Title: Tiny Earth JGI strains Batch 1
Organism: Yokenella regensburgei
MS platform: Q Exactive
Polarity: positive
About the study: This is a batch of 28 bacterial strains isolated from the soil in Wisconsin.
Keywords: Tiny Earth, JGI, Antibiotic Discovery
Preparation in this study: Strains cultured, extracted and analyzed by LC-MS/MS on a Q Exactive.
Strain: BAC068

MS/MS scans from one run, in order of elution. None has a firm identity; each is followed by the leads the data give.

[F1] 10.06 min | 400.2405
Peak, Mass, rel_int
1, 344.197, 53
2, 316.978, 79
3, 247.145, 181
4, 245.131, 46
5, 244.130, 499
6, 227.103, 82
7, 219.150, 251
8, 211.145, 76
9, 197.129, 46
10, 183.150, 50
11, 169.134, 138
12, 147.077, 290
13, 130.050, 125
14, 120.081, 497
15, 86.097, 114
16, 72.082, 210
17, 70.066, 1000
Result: Small ions: 169.134 C9H17N2O+, 147.077 C5H11N2O3+, 130.050 C5H8NO3+, 120.081 C8H10N+, 86.097 C5H12N+. Possible markers: 120.081 (phenylalanine immonium). No formula scored well. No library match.

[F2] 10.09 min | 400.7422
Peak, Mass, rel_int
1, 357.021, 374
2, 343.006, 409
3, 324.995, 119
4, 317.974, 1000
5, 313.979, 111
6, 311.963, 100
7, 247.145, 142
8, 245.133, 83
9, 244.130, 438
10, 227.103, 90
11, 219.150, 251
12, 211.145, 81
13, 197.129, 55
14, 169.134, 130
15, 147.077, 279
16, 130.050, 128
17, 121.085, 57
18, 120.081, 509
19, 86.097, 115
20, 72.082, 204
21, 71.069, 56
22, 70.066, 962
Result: Small ions: 169.134 C9H17N2O+, 147.077 C5H11N2O3+, 130.050 C5H8NO3+, 120.081 C8H10N+, 86.097 C5H12N+. Possible markers: 120.081 (phenylalanine immonium). No formula scored well. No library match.

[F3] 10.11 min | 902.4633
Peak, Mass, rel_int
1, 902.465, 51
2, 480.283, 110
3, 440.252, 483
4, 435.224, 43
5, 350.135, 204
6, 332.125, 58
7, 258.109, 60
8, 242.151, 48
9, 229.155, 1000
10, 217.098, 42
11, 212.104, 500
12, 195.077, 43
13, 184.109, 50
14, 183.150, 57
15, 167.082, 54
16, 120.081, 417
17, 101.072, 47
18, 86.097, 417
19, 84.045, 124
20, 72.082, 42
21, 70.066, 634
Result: Tentatively CCC(C)C(NC(=O)C1CCCN1C(=O)C(CC(N)=O)NC(=O)C1CCCN1C(=O)C(NC(=O)C(CC(=O)O)NC(=O)C(CO)NC(=O)C(N)Cc1ccccc1)C(C)CC)C(=O)O or a related isomer (C42H63N9O13, [M+H]+). Class: Peptidomimetics. Confidence 0.51.
Annotated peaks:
- 902.465 C42H64N9O13+ (precursor)
- 435.224 C20H35O10+
- 350.135 C14H18N6O5+•
- 332.125 C16H18N3O5+
- 258.109 C10H16N3O5+
- 242.151 C11H20N3O3+
- 229.155 C11H21N2O3+
- 217.098 C12H13N2O2+
- 212.104 C9H14N3O3+
- 195.077 C9H11N2O3+
- 184.109 C8H14N3O2+
- 183.150 C10H19N2O+
- 167.082 C8H11N2O2+
- 120.081 C8H10N+
- 101.072 C4H9N2O+
- 86.097 C5H12N+
- 84.045 C4H6NO+
- 72.082 C4H10N+
- 70.066 C4H8N+
Structure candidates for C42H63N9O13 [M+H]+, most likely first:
- CCC(C)C(NC(=O)C1CCCN1C(=O)C(CC(N)=O)NC(=O)C1CCCN1C(=O)C(NC(=O)C(CC(=O)O)NC(=O)C(CO)NC(=O)C(N)Cc1ccccc1)C(C)CC)C(=O)O, p=28%
- CCC(C)C(NC(=O)C(CC(=O)O)NC(=O)C(CO)NC(=O)C(N)Cc1ccccc1)C(=O)N1CCCC1C(=O)NC(CC(N)=O)C(=O)N1CCCC1C(=O)NC(CC(C)C)C(=O)O (in silico), p=3%
- not listed, p=69%

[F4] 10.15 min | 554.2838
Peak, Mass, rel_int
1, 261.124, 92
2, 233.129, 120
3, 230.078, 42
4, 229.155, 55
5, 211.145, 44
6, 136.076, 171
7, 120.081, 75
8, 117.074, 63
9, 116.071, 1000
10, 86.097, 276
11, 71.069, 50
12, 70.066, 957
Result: Small ions: 136.076 C8H10NO+, 120.081 C8H10N+, 116.071 C5H10NO2+, 86.097 C5H12N+. Possible markers: 136.076 (tyrosine immonium), 86.097 (leucine or isoleucine immonium). No formula scored well. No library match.

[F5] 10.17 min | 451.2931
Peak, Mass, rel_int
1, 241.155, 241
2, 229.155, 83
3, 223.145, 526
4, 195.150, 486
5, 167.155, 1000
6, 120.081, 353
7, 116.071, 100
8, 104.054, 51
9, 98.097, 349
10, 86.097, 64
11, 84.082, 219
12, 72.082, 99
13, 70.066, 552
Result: Ion formula probably C23H39N4O5+. Confidence 0.51.
Annotated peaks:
- 241.155 C12H21N2O3+
- 229.155 C11H21N2O3+
- 223.145 C12H19N2O2+
- 195.150 C11H19N2O+
- 167.155 C10H19N2+
- 120.081 C8H10N+
- 116.071 C5H10NO2+
- 98.097 C6H12N+
- 86.097 C5H12N+
- 84.082 C5H10N+
- 72.082 C4H10N+
- 70.066 C4H8N+

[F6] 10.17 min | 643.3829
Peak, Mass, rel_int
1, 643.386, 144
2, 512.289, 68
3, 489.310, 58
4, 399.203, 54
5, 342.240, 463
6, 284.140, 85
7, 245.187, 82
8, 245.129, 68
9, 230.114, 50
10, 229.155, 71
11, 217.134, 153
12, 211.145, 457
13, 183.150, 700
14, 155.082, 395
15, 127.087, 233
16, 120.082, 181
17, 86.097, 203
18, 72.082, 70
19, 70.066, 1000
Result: Tentatively CCC(C)C(NC(=O)C1CCCN1C(=O)C(Cc1ccccc1)NC(=O)C1CCCN1C(=O)CN)C(=O)NC(CC(C)C)C(=O)O or a related isomer (C33H50N6O7, [M+H]+). Confidence 0.51.
Annotated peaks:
- 643.386 C33H51N6O7+ (precursor)
- 512.289 C27H38N5O5+ loss of C6H13NO2
- 489.310 C26H41N4O5+ loss of C7H10N2O2
- 399.203 C21H27N4O4+
- 342.240 C17H32N3O4+
- 284.140 C16H18N3O2+
- 245.187 C12H25N2O3+
- 245.129 C14H17N2O2+
- 230.114 C9H16N3O4+
- 229.155 C11H21N2O3+
- 217.134 C13H17N2O+
- 211.145 C11H19N2O2+
- 183.150 C10H19N2O+
- 155.082 C7H11N2O2+
- 127.087 C6H11N2O+
- 120.082 C8H10N+
- 86.097 C5H12N+
- 72.082 C4H10N+
- 70.066 C4H8N+
Structure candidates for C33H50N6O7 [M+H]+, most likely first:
- CCC(C)C(NC(=O)C(NC(=O)C1CCCN1C(=O)C(Cc1ccccc1)NC(=O)C1CCCN1C(=O)CN)C(C)CC)C(=O)O, p=20%
- CCC(C)C(NC(=O)C1CCCN1C(=O)C(Cc1ccccc1)NC(=O)C1CCCN1C(=O)CN)C(=O)NC(CC(C)C)C(=O)O, p=8%
- not listed, p=72%

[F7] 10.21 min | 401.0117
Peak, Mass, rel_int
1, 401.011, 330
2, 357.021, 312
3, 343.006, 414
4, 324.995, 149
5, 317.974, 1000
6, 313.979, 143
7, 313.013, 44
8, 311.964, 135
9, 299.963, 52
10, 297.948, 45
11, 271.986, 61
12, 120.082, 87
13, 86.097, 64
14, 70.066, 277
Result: Neutral losses: CO2 to 357.021. Small ions: 120.082 C8H10N+, 86.097 C5H12N+. No formula scored well. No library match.

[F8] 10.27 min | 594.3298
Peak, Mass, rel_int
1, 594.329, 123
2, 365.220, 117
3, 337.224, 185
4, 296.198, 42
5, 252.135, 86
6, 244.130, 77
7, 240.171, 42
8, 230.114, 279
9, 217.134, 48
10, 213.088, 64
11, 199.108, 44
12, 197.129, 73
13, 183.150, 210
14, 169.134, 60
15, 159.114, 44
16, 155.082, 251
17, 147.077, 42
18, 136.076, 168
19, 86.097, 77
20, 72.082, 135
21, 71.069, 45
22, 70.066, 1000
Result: Small ions: 169.134 C9H17N2O+, 155.082 C7H11N2O2+, 136.076 C8H10NO+. Possible markers: 136.076 (tyrosine immonium). No formula scored well. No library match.

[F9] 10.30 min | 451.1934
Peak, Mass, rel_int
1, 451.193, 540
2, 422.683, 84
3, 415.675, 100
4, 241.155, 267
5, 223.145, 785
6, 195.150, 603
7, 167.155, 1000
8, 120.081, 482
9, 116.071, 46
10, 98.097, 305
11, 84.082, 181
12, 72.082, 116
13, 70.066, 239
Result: Formula candidates: C18H31N2O11+, score 0.76. If C18H31N2O11+: fragment formulas: 241.155 C12H21N2O3+, 223.145 C12H19N2O2+, 195.150 C11H19N2O+, 167.155 C10H19N2+, 120.081 C8H10N+, 116.071 C5H10NO2+, 98.097 C6H12N+, 84.082 C5H10N+, 72.082 C4H10N+, 70.066 C4H8N+. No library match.

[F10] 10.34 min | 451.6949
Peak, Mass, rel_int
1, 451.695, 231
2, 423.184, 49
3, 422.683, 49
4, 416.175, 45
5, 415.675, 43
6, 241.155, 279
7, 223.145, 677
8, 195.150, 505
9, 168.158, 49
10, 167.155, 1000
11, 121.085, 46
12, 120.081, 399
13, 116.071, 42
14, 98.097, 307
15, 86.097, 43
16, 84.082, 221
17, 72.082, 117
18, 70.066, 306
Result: Small ions: 167.155 C10H19N2+, 120.081 C8H10N+, 98.097 C6H12N+, 84.082 C5H10N+. Possible markers: 120.081 (phenylalanine immonium), 84.082 (lysine or pipecolate immonium). No formula scored well. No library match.

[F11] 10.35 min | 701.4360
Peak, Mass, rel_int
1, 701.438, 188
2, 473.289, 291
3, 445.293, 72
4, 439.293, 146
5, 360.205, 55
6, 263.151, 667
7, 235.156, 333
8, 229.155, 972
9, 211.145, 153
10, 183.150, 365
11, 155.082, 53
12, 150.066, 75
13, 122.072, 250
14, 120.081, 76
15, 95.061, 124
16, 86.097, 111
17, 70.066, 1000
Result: Likely formula C35H56N8O7 ([M+H]+, ion C35H57N8O7+). Confidence 0.73.
Annotated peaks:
- 701.438 C35H57N8O7+ (precursor)
- 473.289 C24H37N6O4+
- 439.293 C22H39N4O5+
- 360.205 C18H26N5O3+
- 263.151 C13H19N4O2+
- 235.156 C12H19N4O+
- 229.155 C11H21N2O3+
- 211.145 C11H19N2O2+
- 183.150 C10H19N2O+
- 155.082 C7H11N2O2+
- 150.066 C7H8N3O+
- 122.072 C6H8N3+
- 120.081 C8H10N+
- 95.061 C5H7N2+
- 86.097 C5H12N+
- 70.066 C4H8N+

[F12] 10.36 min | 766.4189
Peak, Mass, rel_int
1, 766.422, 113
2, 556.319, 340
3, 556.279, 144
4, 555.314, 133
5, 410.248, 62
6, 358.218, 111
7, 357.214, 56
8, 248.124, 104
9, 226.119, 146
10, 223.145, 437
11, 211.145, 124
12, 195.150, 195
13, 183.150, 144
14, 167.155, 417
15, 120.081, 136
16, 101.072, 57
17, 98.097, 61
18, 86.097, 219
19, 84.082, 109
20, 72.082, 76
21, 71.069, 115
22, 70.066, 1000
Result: Small ions: 167.155 C10H19N2+, 120.081 C8H10N+, 101.072 C4H9N2O+, 98.097 C6H12N+, 86.097 C5H12N+. Possible markers: 86.097 (leucine or isoleucine immonium). No formula scored well. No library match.

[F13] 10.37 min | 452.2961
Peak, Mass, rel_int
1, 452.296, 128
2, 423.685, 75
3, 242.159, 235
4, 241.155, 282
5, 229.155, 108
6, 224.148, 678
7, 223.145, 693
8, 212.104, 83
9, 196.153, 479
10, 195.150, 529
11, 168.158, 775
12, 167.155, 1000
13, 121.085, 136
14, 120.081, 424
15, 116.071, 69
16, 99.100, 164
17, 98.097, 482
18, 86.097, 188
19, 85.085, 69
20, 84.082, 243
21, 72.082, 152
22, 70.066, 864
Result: Small ions: 167.155 C10H19N2+, 120.081 C8H10N+, 116.071 C5H10NO2+, 98.097 C6H12N+, 86.097 C5H12N+, 84.082 C5H10N+. Possible markers: 120.081 (phenylalanine immonium), 86.097 (leucine or isoleucine immonium), 84.082 (lysine or pipecolate immonium). No formula scored well. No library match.

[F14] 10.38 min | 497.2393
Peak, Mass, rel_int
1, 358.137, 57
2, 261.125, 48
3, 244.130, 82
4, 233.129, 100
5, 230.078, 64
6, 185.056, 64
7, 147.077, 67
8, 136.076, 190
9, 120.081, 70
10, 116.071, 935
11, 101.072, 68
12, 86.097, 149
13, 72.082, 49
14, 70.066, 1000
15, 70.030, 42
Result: Ion formula probably C24H34N4NaO6+. This ion alone may not settle the call. Confidence 0.66.
Annotated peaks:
- 261.125 C14H17N2O3+
- 244.130 C10H18N3O4+
- 233.129 C13H17N2O2+
- 230.078 C8H12N3O5+
- 185.056 C7H9N2O4+
- 147.077 C5H11N2O3+
- 136.076 C8H10NO+
- 120.081 C8H10N+
- 116.071 C5H10NO2+
- 101.072 C4H9N2O+
- 86.097 C5H12N+
- 72.082 C4H10N+
- 70.066 C4H8N+
- 70.030 C3H4NO+

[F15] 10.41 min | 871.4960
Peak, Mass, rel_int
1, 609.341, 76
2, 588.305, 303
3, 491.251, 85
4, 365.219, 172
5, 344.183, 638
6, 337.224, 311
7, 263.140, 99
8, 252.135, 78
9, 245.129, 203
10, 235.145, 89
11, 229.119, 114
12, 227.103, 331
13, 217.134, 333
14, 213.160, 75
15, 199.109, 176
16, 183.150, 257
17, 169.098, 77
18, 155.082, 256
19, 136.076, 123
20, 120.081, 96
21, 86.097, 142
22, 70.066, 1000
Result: Likely formula C43H66N8O11 ([M+H]+, ion C43H67N8O11+). Confidence 0.83.
Annotated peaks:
- 588.305 C29H42N5O8+
- 344.183 C15H26N3O6+
- 263.140 C14H19N2O3+
- 252.135 C12H18N3O3+
- 245.129 C14H17N2O2+
- 235.145 C13H19N2O2+
- 229.119 C10H17N2O4+
- 227.103 C10H15N2O4+
- 217.134 C13H17N2O+
- 213.160 C11H21N2O2+
- 199.109 C9H15N2O3+
- 183.150 C10H19N2O+
- 169.098 C8H13N2O2+
- 155.082 C7H11N2O2+
- 136.076 C8H10NO+
- 120.081 C8H10N+
- 86.097 C5H12N+
- 70.066 C4H8N+

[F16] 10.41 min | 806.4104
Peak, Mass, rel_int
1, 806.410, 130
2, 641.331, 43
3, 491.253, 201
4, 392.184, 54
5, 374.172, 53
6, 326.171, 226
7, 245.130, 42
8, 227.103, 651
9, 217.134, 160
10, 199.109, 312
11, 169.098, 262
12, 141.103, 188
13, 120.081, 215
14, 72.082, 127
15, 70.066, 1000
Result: Tentatively CC(N)C(=O)N1CCCC1C(=O)NC(Cc1ccccc1)C(=O)N1CCCC1C(=O)NC(CCC(=O)O)C(=O)NC(C(=O)NC(Cc1ccccc1)C(=O)O)C(C)C or a related isomer (C41H55N7O10, [M+H]+). Confidence 0.69.
Annotated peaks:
- 806.410 C41H56N7O10+ (precursor)
- 641.331 C32H45N6O8+ loss of C9H11NO2
- 491.253 C24H35N4O7+
- 374.172 C19H24N3O5+
- 326.171 C15H24N3O5+
- 245.130 C14H17N2O2+
- 227.103 C10H15N2O4+
- 217.134 C13H17N2O+
- 199.109 C9H15N2O3+
- 169.098 C8H13N2O2+
- 141.103 C7H13N2O+
- 120.081 C8H10N+
- 72.082 C4H10N+
- 70.066 C4H8N+
Structure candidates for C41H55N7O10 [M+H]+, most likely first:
- CC(N)C(=O)N1CCCC1C(=O)NC(Cc1ccccc1)C(=O)N1CCCC1C(=O)NC(CCC(=O)O)C(=O)NC(C(=O)NC(Cc1ccccc1)C(=O)O)C(C)C, p=69%
- not listed, p=31%

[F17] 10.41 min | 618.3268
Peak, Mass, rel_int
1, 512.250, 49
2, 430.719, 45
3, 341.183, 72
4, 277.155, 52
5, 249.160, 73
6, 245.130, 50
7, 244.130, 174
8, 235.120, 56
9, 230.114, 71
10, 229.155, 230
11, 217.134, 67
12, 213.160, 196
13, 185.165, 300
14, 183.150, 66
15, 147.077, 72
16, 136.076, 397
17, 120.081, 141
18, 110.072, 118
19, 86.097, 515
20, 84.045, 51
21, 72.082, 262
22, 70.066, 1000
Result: Ion formula probably C29H44N7O8+. This spectrum alone may not be enough to confirm it. Confidence 0.60.
Annotated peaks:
- 512.250 C21H34N7O8+ loss of C8H10
- 341.183 C15H25N4O5+
- 277.155 C15H21N2O3+
- 249.160 C14H21N2O2+
- 245.130 C14H17N2O2+
- 244.130 C10H18N3O4+
- 235.120 C11H15N4O2+
- 230.114 C9H16N3O4+
- 229.155 C11H21N2O3+
- 217.134 C13H17N2O+
- 213.160 C11H21N2O2+
- 185.165 C10H21N2O+
- 183.150 C10H19N2O+
- 147.077 C5H11N2O3+
- 136.076 C8H10NO+
- 120.081 C8H10N+
- 110.072 C5H8N3+
- 86.097 C5H12N+
- 84.045 C4H6NO+
- 72.082 C4H10N+
- 70.066 C4H8N+
Structure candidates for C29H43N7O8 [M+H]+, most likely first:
- NCC(=O)N1CCCC1C(=O)N1CCCC1C(=O)N1CCCC1C(=O)N1CCCC1C(=O)N1CCCC1C(=O)NCC(=O)O (in silico), p=11%
- not listed, p=89%

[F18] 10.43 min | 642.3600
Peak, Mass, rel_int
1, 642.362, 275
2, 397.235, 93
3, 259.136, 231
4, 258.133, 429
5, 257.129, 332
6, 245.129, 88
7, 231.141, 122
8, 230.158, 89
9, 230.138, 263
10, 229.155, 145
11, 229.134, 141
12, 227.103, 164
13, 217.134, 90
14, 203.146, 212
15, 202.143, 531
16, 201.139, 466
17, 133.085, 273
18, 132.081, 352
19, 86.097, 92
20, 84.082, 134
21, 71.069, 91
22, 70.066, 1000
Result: Small ions: 132.081 C9H10N+, 86.097 C5H12N+. No formula scored well. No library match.

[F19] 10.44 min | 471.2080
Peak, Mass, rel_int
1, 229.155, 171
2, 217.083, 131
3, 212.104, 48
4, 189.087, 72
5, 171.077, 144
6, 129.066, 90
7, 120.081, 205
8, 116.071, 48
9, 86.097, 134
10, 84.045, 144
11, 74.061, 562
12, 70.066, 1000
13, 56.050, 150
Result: Small ions: 171.077 C7H11N2O3+, 129.066 C5H9N2O2+, 120.081 C8H10N+, 86.097 C5H12N+, 84.045 C4H6NO+. Possible markers: 120.081 (phenylalanine immonium). No formula scored well. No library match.

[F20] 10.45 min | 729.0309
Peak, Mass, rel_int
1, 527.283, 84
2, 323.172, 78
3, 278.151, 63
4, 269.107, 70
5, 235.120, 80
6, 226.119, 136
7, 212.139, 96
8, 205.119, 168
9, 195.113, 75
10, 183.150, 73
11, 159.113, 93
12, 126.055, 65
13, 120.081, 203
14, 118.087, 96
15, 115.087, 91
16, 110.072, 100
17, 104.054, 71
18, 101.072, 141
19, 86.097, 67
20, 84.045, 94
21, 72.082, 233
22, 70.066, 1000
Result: Small ions: 159.113 C7H15N2O2+, 126.055 C6H8NO2+, 120.081 C8H10N+, 118.087 C5H12NO2+, 115.087 C5H11N2O+, 110.072 C5H8N3+, 101.072 C4H9N2O+, 86.097 C5H12N+, 84.045 C4H6NO+. Possible markers: 120.081 (phenylalanine immonium). No formula scored well. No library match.

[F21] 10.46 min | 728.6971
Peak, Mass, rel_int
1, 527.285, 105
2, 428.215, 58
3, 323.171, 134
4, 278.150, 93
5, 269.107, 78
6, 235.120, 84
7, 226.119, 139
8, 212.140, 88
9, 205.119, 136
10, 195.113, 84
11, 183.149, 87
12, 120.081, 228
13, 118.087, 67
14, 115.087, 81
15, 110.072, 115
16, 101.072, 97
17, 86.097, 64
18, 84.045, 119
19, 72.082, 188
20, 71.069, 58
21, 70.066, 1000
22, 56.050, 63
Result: Small ions: 120.081 C8H10N+, 118.087 C5H12NO2+, 115.087 C5H11N2O+, 110.072 C5H8N3+, 101.072 C4H9N2O+, 84.045 C4H6NO+. Possible markers: 120.081 (phenylalanine immonium). No formula scored well. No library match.

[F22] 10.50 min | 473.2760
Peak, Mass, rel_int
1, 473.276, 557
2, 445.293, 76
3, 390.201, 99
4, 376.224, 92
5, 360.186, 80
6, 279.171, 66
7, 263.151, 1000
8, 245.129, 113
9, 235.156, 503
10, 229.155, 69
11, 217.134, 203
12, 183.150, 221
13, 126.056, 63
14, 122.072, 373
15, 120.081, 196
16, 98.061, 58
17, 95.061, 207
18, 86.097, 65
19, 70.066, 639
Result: Likely formula C25H36N4O5 ([M+H]+, ion C25H37N4O5+). Confidence 0.90.
Annotated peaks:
- 473.276 C25H37N4O5+ (precursor)
- 376.224 C20H30N3O4+ loss of C5H7NO
- 279.171 C15H23N2O3+ loss of C10H14N2O2
- 263.151 C13H19N4O2+
- 245.129 C14H17N2O2+
- 235.156 C12H19N4O+
- 229.155 C11H21N2O3+
- 217.134 C13H17N2O+
- 183.150 C10H19N2O+
- 126.056 C6H8NO2+
- 122.072 C6H8N3+
- 120.081 C8H10N+
- 98.061 C5H8NO+
- 95.061 C5H7N2+
- 86.097 C5H12N+
- 70.066 C4H8N+
Structure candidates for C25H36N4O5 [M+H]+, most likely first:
- CCC(C)C(NC(=O)C1CCCN1C(=O)C(Cc1ccccc1)NC(=O)C1CCCN1)C(=O)O (in silico), p=10%
- CC(C)CC(NC(=O)C1CCCN1C(=O)C(Cc1ccccc1)NC(=O)C1CCCN1)C(=O)O (in silico), p=3%
- not listed, p=87%
